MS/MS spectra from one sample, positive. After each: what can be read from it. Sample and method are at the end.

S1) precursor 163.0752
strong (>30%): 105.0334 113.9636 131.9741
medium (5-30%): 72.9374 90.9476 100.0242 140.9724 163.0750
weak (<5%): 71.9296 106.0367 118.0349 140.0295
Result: Ion formula C10H11O2+; adduct and structure open. Some main peaks are unassigned, so the spectrum may be mixed. Retention 6.6 min.

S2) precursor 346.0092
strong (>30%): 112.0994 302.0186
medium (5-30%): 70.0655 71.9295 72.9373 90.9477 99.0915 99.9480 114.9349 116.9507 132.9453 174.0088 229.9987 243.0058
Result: Probably not a sample metabolite as such: iron adduct ion, FeC10H14N2O8+. Retention 6.6 min.

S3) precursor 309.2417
strong (>30%): 277.2160 [C18H29O2+]
medium (5-30%): 79.0699 81.0700 [C6H9+] 83.0856 [C6H11+] 95.0855 [C7H11+] 97.1009 [C7H13+] 100.0603 165.1286 209.1893 [C14H25O+] 232.1369 242.1663 309.2434 [C19H33O3+ (precursor)]
Result: Tentative composition C19H33O3+. Retention 7.0 min.

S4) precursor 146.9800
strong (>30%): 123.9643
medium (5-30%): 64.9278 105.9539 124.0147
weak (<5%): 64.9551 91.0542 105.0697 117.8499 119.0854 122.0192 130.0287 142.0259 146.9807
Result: Likely inorganic or metal-containing ion. This scan alone may not settle the call. Retention 6.3 min.

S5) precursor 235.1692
strong (>30%): 235.1696 [C15H23O2+ (precursor)]
medium (5-30%): 57.0704 [C4H9+] 95.0859 [C7H11+] 179.1065 [C11H15O2+]
weak (<5%): 72.0618 81.0700 [C6H9+] 170.9433
Result: [M+H]+ of C15H22O2, probably 3,5-Ditert-butyl-4-hydroxybenzaldehyde, CC(C)(C)c1cc(C=O)cc(C(C)(C)C)c1O. Retention 6.3 min.
Structure candidates for C15H22O2 [M+H]+, most likely first: 3,5-Ditert-butyl-4-hydroxybenzaldehyde, CC(C)(C)c1cc(C=O)cc(C(C)(C)C)c1O 85%; 3,5-Di-tert-butylsalicylaldehyde, CC(C)(C)c1cc(C=O)c(O)c(C(C)(C)C)c1 6%; something else 9%

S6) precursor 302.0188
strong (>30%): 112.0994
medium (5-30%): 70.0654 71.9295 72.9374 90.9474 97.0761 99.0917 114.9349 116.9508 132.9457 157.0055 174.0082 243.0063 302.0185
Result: Low-mass fragments fit 99.0917 C5H11N2+, 97.0761 C5H9N2+, 70.0654 C4H8N+. Retention 6.8 min.

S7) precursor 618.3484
strong (>30%): 111.0442 [C6H7O2+] 129.0546 [C6H9O3+] 147.0657 [C6H11O4+] 183.1022 [C10H15O3+] 201.1121 [C10H17O4+]
medium (5-30%): 55.0547 [C4H7+] 101.0598 [C5H9O2+] 255.1597 [C14H23O4+] 329.1592 [C16H25O7+] 401.2190
weak (<5%): 66.0214 140.1221 240.1895 607.1515
Result: [M+NH4]+ of C30H48O12, probably (AA-BD)3 cyclic, O=C1CCCCC(=O)OCCCCOC(=O)CCCCC(=O)OCCCCOC(=O)CCCCC(=O)OCCCCO1. Likely class: Carboxylic acids and derivatives. Retention 6.3 min.
Structure candidates for C30H48O12 [M+NH4]+, most likely first: (AA-BD)3 cyclic, O=C1CCCCC(=O)OCCCCOC(=O)CCCCC(=O)OCCCCOC(=O)CCCCC(=O)OCCCCO1 80%; something else 20%

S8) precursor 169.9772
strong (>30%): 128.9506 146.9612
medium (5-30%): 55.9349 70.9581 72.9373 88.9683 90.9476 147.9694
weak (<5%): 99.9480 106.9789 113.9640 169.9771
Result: Likely inorganic or metal-containing ion. Retention 6.8 min.

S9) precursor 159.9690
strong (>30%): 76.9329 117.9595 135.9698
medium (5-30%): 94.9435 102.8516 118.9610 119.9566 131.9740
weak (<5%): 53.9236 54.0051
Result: Likely inorganic or metal-containing ion. Retention 6.9 min.

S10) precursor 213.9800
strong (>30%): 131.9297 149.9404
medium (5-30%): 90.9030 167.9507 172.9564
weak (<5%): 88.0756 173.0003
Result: Likely inorganic or metal-containing ion. Retention 6.9 min.

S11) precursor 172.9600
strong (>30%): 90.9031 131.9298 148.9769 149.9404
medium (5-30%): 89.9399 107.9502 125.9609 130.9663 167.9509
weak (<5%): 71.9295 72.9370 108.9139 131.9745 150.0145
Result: Likely inorganic or metal-containing ion. Retention 6.9 min.

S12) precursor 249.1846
strong (>30%): 193.1223 [C12H17O2+] 249.1848 [C16H25O2+ (precursor)]
medium (5-30%): 57.0704 [C4H9+] 137.0596 [C8H9O2+]
weak (<5%): 95.0856 107.0851 121.1004 194.1249 226.9553 228.7845
Result: [M+H]+ of C16H24O2, probably 3',5'-Bis(tert-butyl)-4'-hydroxyacetophenone, CC(=O)c1cc(C(C)(C)C)c(O)c(C(C)(C)C)c1. Retention 6.3 min.
Structure candidates for C16H24O2 [M+H]+, most likely first: 3',5'-Bis(tert-butyl)-4'-hydroxyacetophenone, CC(=O)c1cc(C(C)(C)C)c(O)c(C(C)(C)C)c1 76%; 1-(3,5-ditert-butyl-2-hydroxyphenyl)ethanone, CC(=O)c1cc(C(C)(C)C)cc(C(C)(C)C)c1O 3%; 7-tert-butyl-2,2,8-trimethyl-3,4-dihydrochromen-6-ol, Cc1c2c(cc(O)c1C(C)(C)C)CCC(C)(C)O2 3%; something else 18%

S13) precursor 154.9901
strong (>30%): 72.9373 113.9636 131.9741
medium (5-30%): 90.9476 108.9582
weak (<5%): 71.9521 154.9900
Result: Likely inorganic or metal-containing ion. Retention 6.6 min.

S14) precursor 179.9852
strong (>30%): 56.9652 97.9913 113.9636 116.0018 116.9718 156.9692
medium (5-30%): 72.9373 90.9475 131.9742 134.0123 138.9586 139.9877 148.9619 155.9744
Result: Likely inorganic or metal-containing ion. Retention 6.8 min.

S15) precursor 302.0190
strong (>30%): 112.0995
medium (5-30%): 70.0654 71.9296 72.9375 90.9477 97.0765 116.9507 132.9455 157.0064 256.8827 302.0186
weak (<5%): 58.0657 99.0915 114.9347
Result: Low-mass fragments fit 97.0765 C5H9N2+, 70.0654 C4H8N+. Retention 6.3 min.

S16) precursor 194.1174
strong (>30%): 135.0439 [C8H7O2+] 194.1174 [C11H16NO2+ (precursor)]
medium (5-30%): 58.0656 [C3H8N+] 71.9521 111.9682 112.9783 129.9789 130.9888 148.9769
weak (<5%): 70.9420 107.0491 [C7H7O+] 111.9844 112.9667 130.9674
Result: [M]+ of C11H16NO2; best candidate, uncertain: (4-carboxyphenyl)methyl-trimethylazanium, C[N+](C)(C)Cc1ccc(C(=O)O)cc1. Retention 6.5 min.
Structure candidates for C11H16NO2 [M]+, most likely first: (4-carboxyphenyl)methyl-trimethylazanium, C[N+](C)(C)Cc1ccc(C(=O)O)cc1 52%; something else 48%

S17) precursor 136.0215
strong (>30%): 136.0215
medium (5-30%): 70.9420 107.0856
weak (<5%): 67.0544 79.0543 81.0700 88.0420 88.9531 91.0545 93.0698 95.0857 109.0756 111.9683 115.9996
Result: Tentative composition C7H6NS+. Retention 6.5 min.

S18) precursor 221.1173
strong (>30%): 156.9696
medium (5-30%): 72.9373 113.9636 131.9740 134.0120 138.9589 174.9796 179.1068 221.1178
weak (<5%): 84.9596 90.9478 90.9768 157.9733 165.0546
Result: C13H17O3+; most likely C13H16O3 as [M+H]+. No structure assigned. Some main peaks are unassigned, so the spectrum may be mixed. Retention 6.4 min.

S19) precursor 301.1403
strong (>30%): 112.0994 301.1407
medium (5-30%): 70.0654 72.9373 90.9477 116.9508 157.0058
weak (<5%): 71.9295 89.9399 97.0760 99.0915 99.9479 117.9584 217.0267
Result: Low-mass fragments fit 70.0654 C4H8N+. Retention 6.8 min.

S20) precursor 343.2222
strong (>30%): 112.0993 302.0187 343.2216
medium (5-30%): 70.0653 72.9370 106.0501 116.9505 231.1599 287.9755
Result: Low-mass fragments fit 106.0501 C3H8NO3+, 70.0653 C4H8N+. Retention 7.0 min.

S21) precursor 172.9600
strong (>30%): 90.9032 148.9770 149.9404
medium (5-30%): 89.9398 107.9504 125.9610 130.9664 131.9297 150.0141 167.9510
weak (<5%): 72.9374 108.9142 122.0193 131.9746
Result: Likely inorganic or metal-containing ion. Retention 6.4 min.

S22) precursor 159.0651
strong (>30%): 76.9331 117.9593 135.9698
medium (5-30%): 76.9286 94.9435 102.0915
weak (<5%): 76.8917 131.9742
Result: Likely inorganic or metal-containing ion. Retention 6.7 min.

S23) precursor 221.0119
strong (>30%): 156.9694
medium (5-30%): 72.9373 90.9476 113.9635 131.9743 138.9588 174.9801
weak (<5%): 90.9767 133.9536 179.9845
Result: Likely inorganic or metal-containing ion. Retention 6.9 min.

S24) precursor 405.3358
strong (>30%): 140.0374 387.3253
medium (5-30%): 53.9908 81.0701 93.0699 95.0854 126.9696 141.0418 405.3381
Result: Precursor loses H2O to 387.3253. Low-mass fragments fit 95.0854 C7H11+, 93.0699 C7H9+, 81.0701 C6H9+. Retention 7.0 min.

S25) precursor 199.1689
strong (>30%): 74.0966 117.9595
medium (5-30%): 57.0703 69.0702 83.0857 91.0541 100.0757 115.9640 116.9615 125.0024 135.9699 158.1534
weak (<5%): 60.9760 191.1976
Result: C12H23O2+; most likely C12H22O2 as [M+H]+. No structure assigned. Some main peaks are unassigned, so the spectrum may be mixed. Retention 6.9 min.

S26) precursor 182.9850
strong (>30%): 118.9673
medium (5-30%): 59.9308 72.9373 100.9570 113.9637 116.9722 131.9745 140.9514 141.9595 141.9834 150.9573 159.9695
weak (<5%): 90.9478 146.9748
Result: Likely inorganic or metal-containing ion. Retention 6.6 min.

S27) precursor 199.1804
strong (>30%): 74.0966 [C4H12N+] 100.0756 [C5H10NO+] 117.9597 199.1799 [C11H23N2O+ (precursor)]
medium (5-30%): 75.9448 83.0855 [C6H11+] 91.0543 [C7H7+] 115.9641 135.9705
Result: C11H23N2O+; most likely C11H22N2O as [M+H]+. No structure assigned. Likely class: Organic carbonic acids and derivatives. Retention 6.5 min.
Structure candidates for C11H22N2O [M+H]+, most likely first: 3-cyclohexyl-1,1-diethylurea, CCN(CC)C(=O)NC1CCCCC1 49%; something else 51%

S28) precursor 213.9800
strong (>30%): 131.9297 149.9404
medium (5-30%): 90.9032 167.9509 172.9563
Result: Likely inorganic or metal-containing ion. Retention 6.3 min.

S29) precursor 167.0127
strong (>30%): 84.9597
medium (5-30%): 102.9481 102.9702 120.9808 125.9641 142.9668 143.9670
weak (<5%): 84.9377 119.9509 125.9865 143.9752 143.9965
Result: Likely inorganic or metal-containing ion. Retention 6.6 min.

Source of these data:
Organism or sample type: Homo sapiens
MS platform: Q Exactive
Sampling clock time: 17:20
Method: C18 positive mode Q Exactive
Clinical group: sleep deprivation
Material: blood plasma
Extract: methanol-water (4:1)
Time: Visit2
Dataset: ONR Primary - Human-Plasma
Repository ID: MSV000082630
